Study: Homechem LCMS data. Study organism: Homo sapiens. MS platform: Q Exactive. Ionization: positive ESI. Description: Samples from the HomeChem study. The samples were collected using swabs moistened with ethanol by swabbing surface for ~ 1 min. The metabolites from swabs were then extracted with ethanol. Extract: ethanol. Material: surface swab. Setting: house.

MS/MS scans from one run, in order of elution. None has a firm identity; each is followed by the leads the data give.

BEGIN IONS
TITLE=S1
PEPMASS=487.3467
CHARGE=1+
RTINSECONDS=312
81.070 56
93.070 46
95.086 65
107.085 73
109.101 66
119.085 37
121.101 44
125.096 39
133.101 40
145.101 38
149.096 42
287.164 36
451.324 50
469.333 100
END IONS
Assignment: Small ions: 149.096 C10H13O+, 145.101 C11H13+, 133.101 C10H13+, 119.085 C9H11+, 109.101 C8H13+, 107.085 C8H11+, 95.086 C7H11+, 93.070 C7H9+, 81.070 C6H9+.

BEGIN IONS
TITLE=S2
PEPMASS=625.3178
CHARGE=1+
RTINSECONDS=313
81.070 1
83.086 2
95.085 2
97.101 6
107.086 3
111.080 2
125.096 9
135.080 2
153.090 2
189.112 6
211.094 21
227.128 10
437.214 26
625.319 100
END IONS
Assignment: Best ion formula, uncertain: C30H50NaO12+.
Peak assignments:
m/z 625.319 precursor
m/z 437.214 C21H34NaO8+ (C9H16O4 lost)
m/z 227.128 C12H19O4+
m/z 211.094 C9H16NaO4+
m/z 189.112 C9H17O4+
m/z 153.090 C9H13O2+
m/z 111.080 C7H11O+
m/z 107.086 C8H11+
m/z 97.101 C7H13+
m/z 95.085 C7H11+
m/z 83.086 C6H11+
m/z 81.070 C6H9+

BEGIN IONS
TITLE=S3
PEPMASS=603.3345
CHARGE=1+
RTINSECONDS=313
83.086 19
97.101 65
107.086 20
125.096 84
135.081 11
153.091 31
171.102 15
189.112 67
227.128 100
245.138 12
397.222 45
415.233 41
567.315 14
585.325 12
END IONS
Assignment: Best ion formula, uncertain: C30H51O12+.
Peak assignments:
m/z 567.315 C30H47O10+ (2 H2O lost)
m/z 415.233 C21H35O8+ (C9H16O4 lost)
m/z 397.222 C21H33O7+
m/z 245.138 C12H21O5+
m/z 227.128 C12H19O4+
m/z 189.112 C9H17O4+
m/z 171.102 C9H15O3+
m/z 153.091 C9H13O2+
m/z 107.086 C8H11+
m/z 97.101 C7H13+
m/z 83.086 C6H11+

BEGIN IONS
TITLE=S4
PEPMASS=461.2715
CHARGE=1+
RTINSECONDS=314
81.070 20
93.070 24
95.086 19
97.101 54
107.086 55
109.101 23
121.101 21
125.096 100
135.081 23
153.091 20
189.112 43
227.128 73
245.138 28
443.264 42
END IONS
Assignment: Best ion formula, uncertain: C19H37N6O7+. The call may need more than this one scan. Confidence 0.66.
Structure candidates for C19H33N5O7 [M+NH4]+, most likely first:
CC(=O)NC(C)C(=O)NC(C)C(=O)NC(C)C(=O)NC(C(=O)NC(C)C(=O)O)C(C)C (in silico), p=0.10
not listed, p=0.90
Peak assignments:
m/z 245.138 C12H21O5+
m/z 227.128 C12H19O4+
m/z 189.112 C9H17O4+
m/z 153.091 C9H13O2+
m/z 109.101 C8H13+
m/z 107.086 C8H11+
m/z 97.101 C7H13+
m/z 95.086 C7H11+
m/z 93.070 C7H9+
m/z 81.070 C6H9+

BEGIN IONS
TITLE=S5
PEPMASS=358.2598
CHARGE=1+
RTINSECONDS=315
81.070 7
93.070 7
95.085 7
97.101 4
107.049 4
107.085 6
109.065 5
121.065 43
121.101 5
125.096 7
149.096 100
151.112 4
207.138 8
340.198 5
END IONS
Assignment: Formula candidates: C19H36NO5+ (88% of fragment height). Assuming C19H36NO5+: fragment formulas: 151.112 C10H15O+, 149.096 C10H13O+, 121.065 C8H9O+, 109.065 C7H9O+, 107.085 C8H11+, 95.085 C7H11+, 93.070 C7H9+, 81.070 C6H9+.

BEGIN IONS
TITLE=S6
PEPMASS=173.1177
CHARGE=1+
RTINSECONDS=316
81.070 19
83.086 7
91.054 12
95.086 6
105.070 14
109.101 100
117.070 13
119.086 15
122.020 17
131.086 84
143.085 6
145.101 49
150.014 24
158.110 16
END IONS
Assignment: Ion C9H17O3+, likely [M+H]+ of C9H16O3; structure open.

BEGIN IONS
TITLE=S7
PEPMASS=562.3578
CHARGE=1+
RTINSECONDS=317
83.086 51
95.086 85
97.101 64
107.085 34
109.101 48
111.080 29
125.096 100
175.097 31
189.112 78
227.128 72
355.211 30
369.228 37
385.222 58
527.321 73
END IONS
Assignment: Best ion formula, uncertain: C28H52NO10+.
Peak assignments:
m/z 527.321 C28H47O9+ (H2O + NH3 lost)
m/z 385.222 C20H33O7+ (C8H19NO3 lost)
m/z 369.228 C20H33O6+ (C8H19NO4 lost)
m/z 355.211 C19H31O6+
m/z 227.128 C12H19O4+
m/z 189.112 C9H17O4+
m/z 175.097 C8H15O4+
m/z 111.080 C7H11O+
m/z 109.101 C8H13+
m/z 107.085 C8H11+
m/z 97.101 C7H13+
m/z 95.086 C7H11+
m/z 83.086 C6H11+

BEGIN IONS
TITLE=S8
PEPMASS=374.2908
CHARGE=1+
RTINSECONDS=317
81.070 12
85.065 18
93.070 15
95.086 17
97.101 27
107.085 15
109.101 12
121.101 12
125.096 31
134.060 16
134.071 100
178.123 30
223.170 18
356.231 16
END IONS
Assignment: Ion C20H40NO5+, likely [M+H]+ of C20H39NO5; structure open. A better scan would help confirm this. Confidence 0.72.
Peak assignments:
m/z 178.123 C11H16NO+ (C9H24O4 lost)
m/z 134.060 C8H8NO+
m/z 109.101 C8H13+
m/z 107.085 C8H11+
m/z 97.101 C7H13+
m/z 95.086 C7H11+
m/z 93.070 C7H9+
m/z 85.065 C5H9O+
m/z 81.070 C6H9+

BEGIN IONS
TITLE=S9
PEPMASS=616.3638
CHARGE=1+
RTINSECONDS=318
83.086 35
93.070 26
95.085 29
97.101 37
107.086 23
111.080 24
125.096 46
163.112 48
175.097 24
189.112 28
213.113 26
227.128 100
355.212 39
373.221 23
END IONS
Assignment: Formula candidates: C38H50NO6+ (91% of fragment height). Assuming C38H50NO6+: assigned ions: 355.212 C19H31O6+, 227.128 C12H19O4+, 213.113 C11H17O4+, 189.112 C9H17O4+, 175.097 C8H15O4+, 163.112 C11H15O+, 111.080 C7H11O+, 107.086 C8H11+, 97.101 C7H13+, 95.085 C7H11+, 93.070 C7H9+, 83.086 C6H11+.

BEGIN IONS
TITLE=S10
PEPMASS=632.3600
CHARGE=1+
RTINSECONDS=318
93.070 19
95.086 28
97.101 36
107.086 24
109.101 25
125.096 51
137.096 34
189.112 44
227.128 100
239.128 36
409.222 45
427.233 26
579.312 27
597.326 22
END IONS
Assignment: Small ions: 137.096 C9H13O+, 109.101 C8H13+, 107.086 C8H11+, 97.101 C7H13+, 95.086 C7H11+, 93.070 C7H9+.

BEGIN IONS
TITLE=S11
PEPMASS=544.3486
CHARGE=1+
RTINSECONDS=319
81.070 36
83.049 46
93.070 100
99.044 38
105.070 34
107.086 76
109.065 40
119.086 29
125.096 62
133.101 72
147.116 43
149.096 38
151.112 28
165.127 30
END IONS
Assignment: Best ion formula, uncertain: C28H50NO9+. Another ion of the same compound would help confirm this. Confidence 0.85.
Peak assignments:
m/z 165.127 C11H17O+
m/z 151.112 C10H15O+
m/z 149.096 C10H13O+
m/z 147.116 C11H15+
m/z 133.101 C10H13+
m/z 119.086 C9H11+
m/z 109.065 C7H9O+
m/z 107.086 C8H11+
m/z 105.070 C8H9+
m/z 99.044 C5H7O2+
m/z 93.070 C7H9+
m/z 83.049 C5H7O+
m/z 81.070 C6H9+

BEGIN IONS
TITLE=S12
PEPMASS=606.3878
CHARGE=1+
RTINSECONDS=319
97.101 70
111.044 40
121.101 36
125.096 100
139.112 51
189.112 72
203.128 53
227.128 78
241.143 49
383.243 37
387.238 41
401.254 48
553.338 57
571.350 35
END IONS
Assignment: Best ion formula, uncertain: C30H56NO11+.
Peak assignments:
m/z 553.338 C30H49O9+ (2 H2O + NH3 lost)
m/z 401.254 C21H37O7+
m/z 387.238 C20H35O7+
m/z 383.243 C21H35O6+
m/z 241.143 C13H21O4+
m/z 227.128 C12H19O4+
m/z 203.128 C10H19O4+
m/z 189.112 C9H17O4+
m/z 139.112 C9H15O+
m/z 111.044 C6H7O2+
m/z 97.101 C7H13+

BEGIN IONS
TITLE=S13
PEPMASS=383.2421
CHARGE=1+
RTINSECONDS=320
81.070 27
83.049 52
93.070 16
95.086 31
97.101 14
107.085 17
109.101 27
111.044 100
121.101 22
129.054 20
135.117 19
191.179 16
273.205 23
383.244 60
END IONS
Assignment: Best ion formula, uncertain: C21H35O6+. Confidence 0.64.
Peak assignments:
m/z 383.244 precursor
m/z 273.205 C15H29O4+ (C6H6O2 lost)
m/z 191.179 C14H23+ (C7H12O6 lost)
m/z 135.117 C10H15+
m/z 129.054 C6H9O3+
m/z 111.044 C6H7O2+
m/z 109.101 C8H13+
m/z 107.085 C8H11+
m/z 97.101 C7H13+
m/z 95.086 C7H11+
m/z 93.070 C7H9+
m/z 83.049 C5H7O+
m/z 81.070 C6H9+

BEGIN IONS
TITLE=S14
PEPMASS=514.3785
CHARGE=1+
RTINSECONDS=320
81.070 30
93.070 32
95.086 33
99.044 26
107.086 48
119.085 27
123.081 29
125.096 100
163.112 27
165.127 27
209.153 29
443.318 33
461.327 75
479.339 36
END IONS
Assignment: Small ions: 165.127 C11H17O+, 163.112 C11H15O+, 119.085 C9H11+, 107.086 C8H11+, 99.044 C5H7O2+, 95.086 C7H11+, 93.070 C7H9+, 81.070 C6H9+.

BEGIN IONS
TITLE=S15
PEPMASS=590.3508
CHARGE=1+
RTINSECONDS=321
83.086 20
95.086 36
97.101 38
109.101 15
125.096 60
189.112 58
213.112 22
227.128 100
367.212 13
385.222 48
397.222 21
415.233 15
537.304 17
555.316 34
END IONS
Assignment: Small ions: 109.101 C8H13+, 97.101 C7H13+, 95.086 C7H11+, 83.086 C6H11+.
